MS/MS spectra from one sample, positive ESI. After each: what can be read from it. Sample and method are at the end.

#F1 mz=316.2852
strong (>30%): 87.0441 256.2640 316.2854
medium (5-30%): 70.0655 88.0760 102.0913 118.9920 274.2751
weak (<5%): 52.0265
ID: [M+H]+ of C18H37NO3; a weak lead is 2-[dodecyl(2-hydroxyethyl)amino]ethyl acetate, CCCCCCCCCCCCN(CCO)CCOC(C)=O or something close to it. (p = 0.58). Observed at 4.5 min.
Assigned peaks: 70.0655 = C4H8N+ | 87.0441 = C4H7O2+ | 88.0760 = C4H10NO+ | 102.0913 = C5H12NO+ | 256.2640 = C16H34NO+ loss of C2H4O2 | 274.2751 = C16H36NO2+ loss of C2H2O | 316.2854 = C18H38NO3+ (precursor)
Ranked candidates for C18H37NO3 [M+H]+: 2-[dodecyl(2-hydroxyethyl)amino]ethyl acetate, CCCCCCCCCCCCN(CCO)CCOC(C)=O 58% | not listed 42%

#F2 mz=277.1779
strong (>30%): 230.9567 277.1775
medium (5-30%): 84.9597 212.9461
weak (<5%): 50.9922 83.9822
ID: Likely inorganic or metal-containing ion. (p = 0.80). Observed at 4.7 min.

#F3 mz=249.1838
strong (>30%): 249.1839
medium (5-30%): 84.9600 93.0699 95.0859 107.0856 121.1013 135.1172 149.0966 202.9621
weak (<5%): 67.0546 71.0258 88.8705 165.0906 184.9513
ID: Low-mass fragments fit 149.0966 C10H13O+, 135.1172 C10H15+, 121.1013 C9H13+, 107.0856 C8H11+, 95.0859 C7H11+, 93.0699 C7H9+, 67.0546 C5H7+. No formula scored well. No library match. Observed at 4.8 min.

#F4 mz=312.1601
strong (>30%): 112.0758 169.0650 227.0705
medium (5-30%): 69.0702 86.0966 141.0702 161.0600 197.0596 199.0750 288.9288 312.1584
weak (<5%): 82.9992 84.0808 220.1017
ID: Likely Piperettine, O=C(C=CC=CC=Cc1ccc2c(c1)OCO2)N1CCCCC1 (C19H21NO3, [M+H]+). (p = 0.71). Observed at 5.0 min.
Assigned peaks: 69.0702 = C5H9+ | 84.0808 = C5H10N+ tetrahydropyridinium (piperidine type) | 86.0966 = C5H12N+ (*N1CCCCC1) | 112.0758 = C6H10NO+ (*C(=O)N1CCCCC1) | 141.0702 = C11H9+ loss of C8H13NO3 | 161.0600 = C10H9O2+ loss of C9H13NO | 169.0650 = C12H9O+ loss of C7H13NO2 | 197.0596 = C13H9O2+ loss of C6H13NO | 199.0750 = C13H11O2+ (*C=CC=CC=Cc1ccc2c(c1)OCO2) | 227.0705 = C14H11O3+ (*C(=O)C=CC=CC=Cc1ccc2c(c1)OCO2) | 312.1584 = C19H22NO3+ (precursor)
Ranked candidates for C19H21NO3 [M+H]+: Piperettine, O=C(C=CC=CC=Cc1ccc2c(c1)OCO2)N1CCCCC1 71% | not listed 29%

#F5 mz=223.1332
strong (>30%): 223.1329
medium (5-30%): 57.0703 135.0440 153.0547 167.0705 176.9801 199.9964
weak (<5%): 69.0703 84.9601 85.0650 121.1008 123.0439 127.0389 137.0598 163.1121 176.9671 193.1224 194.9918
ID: Tentative composition C13H19O3+. (p = 0.86). Observed at 5.1 min.
Assigned peaks: 57.0703 = C4H9+ loss of C9H10O3 | 69.0703 = C5H9+ loss of C8H10O3 | 85.0650 = C5H9O+ loss of C8H10O2 | 121.1008 = C9H13+ loss of C4H6O3 | 123.0439 = C7H7O2+ loss of C6H12O | 127.0389 = C6H7O3+ loss of C7H12 | 135.0440 = C8H7O2+ loss of C5H12O | 137.0598 = C8H9O2+ loss of C5H10O | 153.0547 = C8H9O3+ loss of C5H10 | 163.1121 = C11H15O+ loss of C2H4O2 | 167.0705 = C9H11O3+ loss of C4H8 | 193.1224 = C12H17O2+ loss of CH2O | 223.1329 = C13H19O3+ (precursor)

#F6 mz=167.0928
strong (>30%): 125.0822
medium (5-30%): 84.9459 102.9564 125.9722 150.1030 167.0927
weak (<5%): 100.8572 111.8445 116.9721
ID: Tentative composition C7H11N4O+. (p = 0.50). Observed at 7.8 min.
Assigned peaks: 125.0822 = C5H9N4+ loss of C2H2O | 167.0927 = C7H11N4O+ (precursor)
Ranked candidates for C7H10N4O [M+H]+: CC(=O)Nc1nnc(C)c(C)n1 (in silico) 13% | not listed 87%

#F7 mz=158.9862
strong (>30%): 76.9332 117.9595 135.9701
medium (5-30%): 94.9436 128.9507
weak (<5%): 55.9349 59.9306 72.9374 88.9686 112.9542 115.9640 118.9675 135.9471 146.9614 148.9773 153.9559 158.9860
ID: Likely inorganic or metal-containing ion. (p = 0.80). Observed at 10.3 min.

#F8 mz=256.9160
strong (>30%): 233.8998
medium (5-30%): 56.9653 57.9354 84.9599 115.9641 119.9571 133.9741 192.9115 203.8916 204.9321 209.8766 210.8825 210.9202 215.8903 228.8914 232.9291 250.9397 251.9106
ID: Likely inorganic or metal-containing ion. (p = 0.80). Observed at 10.3 min.

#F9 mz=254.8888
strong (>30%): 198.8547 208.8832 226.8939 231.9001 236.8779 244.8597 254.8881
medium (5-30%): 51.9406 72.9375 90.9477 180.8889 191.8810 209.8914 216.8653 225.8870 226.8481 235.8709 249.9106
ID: Likely inorganic or metal-containing ion. (p = 0.80). Observed at 10.4 min.

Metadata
Organism or sample type: Homo sapiens
Acquired on: Q Exactive
Material: blood plasma
Treatment: Rox diet
Time: 14 days before diet
Clinical group: rheumatoid arthritis
Study: Pilot Data - Human Rheumatoid arthritis
